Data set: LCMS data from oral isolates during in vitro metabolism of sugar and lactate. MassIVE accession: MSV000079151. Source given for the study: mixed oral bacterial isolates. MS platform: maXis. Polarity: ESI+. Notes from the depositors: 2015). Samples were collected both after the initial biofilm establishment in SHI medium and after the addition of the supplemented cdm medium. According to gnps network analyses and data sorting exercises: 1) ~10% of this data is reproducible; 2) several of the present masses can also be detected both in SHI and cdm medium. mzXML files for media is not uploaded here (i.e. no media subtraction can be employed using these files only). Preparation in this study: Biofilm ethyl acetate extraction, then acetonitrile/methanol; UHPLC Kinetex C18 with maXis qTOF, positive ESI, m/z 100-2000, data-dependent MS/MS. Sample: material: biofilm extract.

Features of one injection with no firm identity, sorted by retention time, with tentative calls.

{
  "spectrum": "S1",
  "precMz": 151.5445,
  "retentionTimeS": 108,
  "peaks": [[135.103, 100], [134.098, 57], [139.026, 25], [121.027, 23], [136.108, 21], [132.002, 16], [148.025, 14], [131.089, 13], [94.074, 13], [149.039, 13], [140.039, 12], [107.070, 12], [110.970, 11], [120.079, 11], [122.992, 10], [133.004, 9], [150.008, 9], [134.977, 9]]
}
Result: Unknown.

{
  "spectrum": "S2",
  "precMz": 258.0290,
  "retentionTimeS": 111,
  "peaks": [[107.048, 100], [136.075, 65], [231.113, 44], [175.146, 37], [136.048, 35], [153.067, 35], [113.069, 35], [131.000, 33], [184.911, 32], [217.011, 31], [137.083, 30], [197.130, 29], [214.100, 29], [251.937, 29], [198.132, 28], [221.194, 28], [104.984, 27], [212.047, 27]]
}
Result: No annotation.

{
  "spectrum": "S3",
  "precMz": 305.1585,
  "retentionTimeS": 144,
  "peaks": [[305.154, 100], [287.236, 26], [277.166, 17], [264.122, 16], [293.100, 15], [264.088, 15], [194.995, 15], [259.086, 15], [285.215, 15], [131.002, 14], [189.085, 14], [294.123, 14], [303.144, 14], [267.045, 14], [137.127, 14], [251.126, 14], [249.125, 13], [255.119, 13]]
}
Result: Neutral losses: 3 H2O to 251.126.
